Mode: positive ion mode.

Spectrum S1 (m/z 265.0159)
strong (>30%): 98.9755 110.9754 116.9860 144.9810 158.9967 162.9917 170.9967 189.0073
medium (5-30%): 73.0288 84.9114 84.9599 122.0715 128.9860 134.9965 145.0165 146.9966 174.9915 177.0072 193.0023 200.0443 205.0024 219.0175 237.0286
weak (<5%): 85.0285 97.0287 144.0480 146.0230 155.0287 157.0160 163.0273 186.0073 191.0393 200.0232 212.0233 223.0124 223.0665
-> Reads as calcium adduct ion (CaC12H10O3Na+). (p = 0.73). RT 14 s.

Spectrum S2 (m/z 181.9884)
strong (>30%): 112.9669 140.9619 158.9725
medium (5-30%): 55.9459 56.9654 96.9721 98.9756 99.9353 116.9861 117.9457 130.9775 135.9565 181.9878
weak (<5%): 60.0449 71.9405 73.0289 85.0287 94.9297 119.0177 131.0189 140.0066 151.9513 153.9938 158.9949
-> Likely inorganic or metal-containing ion. (p = 0.80). RT 14 s.

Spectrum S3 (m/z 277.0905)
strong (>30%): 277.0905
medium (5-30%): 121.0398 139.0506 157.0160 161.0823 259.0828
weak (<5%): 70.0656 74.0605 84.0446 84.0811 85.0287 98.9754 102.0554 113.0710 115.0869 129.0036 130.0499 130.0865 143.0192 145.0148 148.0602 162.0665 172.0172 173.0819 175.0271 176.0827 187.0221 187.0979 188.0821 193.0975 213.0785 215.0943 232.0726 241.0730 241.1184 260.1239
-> Low-mass fragments fit 161.0823 C8H9N4+, 139.0506 C6H7N2O2+, 130.0865 C6H12NO2+, 130.0499 C5H8NO3+, 115.0869 C5H11N2O+, 113.0710 C5H9N2O+, 102.0554 C4H8NO2+, 85.0287 C4H5O2+, 84.0811 C5H10N+, 84.0446 C4H6NO+, 74.0605 C3H8NO+, 70.0656 C4H8N+. Commonly read as 84.0446 (glutamate or glutamine fragment), 70.0656 (proline immonium), though other structures fit. RT 16 s.

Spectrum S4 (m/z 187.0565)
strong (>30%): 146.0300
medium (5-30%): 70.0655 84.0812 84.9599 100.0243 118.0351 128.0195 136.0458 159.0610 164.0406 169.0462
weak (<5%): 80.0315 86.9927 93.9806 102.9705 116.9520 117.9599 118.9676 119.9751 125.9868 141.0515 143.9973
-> Reads as magnesium adduct ion (MgC5H11N2O4+). (p = 0.79). RT 13 s.

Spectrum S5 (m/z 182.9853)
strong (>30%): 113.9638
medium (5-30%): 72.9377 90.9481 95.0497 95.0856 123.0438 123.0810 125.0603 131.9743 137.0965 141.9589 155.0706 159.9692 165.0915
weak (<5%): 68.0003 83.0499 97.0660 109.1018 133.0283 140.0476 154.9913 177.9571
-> Reads as iron adduct ion (FeC5H7N2O2+). (p = 0.93). RT 2 s.

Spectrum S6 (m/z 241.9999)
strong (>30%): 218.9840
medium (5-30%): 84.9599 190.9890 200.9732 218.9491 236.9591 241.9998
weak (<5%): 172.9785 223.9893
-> Likely inorganic or metal-containing ion. (p = 0.80). RT 13 s.

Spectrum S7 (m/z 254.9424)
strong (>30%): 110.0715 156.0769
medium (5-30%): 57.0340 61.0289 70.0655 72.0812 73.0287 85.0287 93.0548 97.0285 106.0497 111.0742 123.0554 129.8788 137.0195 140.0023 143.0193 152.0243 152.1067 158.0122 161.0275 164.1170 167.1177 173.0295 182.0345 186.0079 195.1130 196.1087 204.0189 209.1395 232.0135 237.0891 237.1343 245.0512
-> Unknown. RT 14 s.

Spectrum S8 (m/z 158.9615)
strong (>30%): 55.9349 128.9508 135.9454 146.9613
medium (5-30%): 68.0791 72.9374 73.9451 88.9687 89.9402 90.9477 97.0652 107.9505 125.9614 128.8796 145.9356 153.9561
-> Likely inorganic or metal-containing ion. (p = 0.80). RT 3 s.

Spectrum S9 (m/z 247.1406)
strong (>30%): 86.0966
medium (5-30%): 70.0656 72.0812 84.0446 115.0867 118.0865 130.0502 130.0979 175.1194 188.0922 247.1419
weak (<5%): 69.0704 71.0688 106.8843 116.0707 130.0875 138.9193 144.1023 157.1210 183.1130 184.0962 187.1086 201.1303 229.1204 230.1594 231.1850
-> Ion formula probably C9H19N4O4+. Likely class: Carboxylic acids and derivatives. (p = 0.58). RT 21 s.
Peaks: 70.0656 C4H8N+; 72.0812 C4H10N+; 84.0446 C4H6NO+; 86.0966 C5H12N+; 115.0867 C5H11N2O+; 116.0707 C5H10NO2+; 118.0865 C5H12NO2+; 130.0502 C5H8NO3+; 130.0979 C5H12N3O+; 175.1194 C6H15N4O2+ (C3H4O2 lost); 188.0922 C8H14NO4+ (CH5N3 lost); 247.1419 precursor

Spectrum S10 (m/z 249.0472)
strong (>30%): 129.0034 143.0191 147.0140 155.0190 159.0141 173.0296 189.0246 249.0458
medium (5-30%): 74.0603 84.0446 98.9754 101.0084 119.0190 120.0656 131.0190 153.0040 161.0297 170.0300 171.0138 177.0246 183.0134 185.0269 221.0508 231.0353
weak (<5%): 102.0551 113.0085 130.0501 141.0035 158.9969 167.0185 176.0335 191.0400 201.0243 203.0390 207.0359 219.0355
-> Low-mass fragments fit 84.0446 C4H6NO+, 74.0603 C3H8NO+. RT 15 s.

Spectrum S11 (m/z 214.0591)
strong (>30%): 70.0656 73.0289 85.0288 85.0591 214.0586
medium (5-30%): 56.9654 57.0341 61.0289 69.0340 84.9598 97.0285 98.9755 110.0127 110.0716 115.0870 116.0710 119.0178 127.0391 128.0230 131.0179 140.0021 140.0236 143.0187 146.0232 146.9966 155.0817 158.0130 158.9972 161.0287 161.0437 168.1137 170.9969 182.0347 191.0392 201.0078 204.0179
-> Ion formula probably C6H13KN3O3+. Another ion of the same compound would help confirm this. RT 16 s.

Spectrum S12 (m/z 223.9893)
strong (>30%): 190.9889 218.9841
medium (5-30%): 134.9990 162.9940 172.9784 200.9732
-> Likely metal adduct ion. (p = 0.58). RT 13 s.

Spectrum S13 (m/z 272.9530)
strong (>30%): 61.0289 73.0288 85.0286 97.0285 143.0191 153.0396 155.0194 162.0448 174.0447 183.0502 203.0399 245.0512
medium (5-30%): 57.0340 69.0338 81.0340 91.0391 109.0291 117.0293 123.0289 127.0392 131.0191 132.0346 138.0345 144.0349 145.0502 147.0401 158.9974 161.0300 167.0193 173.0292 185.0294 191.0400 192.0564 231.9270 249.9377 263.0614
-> Likely inorganic or metal-containing ion. This scan alone may not settle the call. (p = 0.76). RT 14 s.

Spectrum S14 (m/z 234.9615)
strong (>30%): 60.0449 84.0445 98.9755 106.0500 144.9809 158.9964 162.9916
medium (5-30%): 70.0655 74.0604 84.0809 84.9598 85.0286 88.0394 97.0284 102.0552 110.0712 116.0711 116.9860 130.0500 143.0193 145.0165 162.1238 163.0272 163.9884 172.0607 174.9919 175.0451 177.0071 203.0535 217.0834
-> Likely inorganic or metal-containing ion. This scan alone may not settle the call. (p = 0.78). RT 14 s.

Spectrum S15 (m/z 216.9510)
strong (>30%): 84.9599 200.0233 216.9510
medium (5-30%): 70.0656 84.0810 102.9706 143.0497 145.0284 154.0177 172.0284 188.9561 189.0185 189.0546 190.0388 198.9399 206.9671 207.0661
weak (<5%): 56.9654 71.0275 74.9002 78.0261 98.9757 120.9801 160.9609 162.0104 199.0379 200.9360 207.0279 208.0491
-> Likely inorganic or metal-containing ion. This scan alone may not settle the call. (p = 0.78). RT 13 s.

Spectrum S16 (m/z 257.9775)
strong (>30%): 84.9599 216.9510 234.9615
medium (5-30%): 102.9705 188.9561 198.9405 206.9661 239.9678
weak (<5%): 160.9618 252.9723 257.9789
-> Likely inorganic or metal-containing ion. (p = 0.80). RT 13 s.

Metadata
Species: Homo sapiens
Instrument: Q Exactive
Run details: material: skin swab
Title: Pharm vs Control Skin study
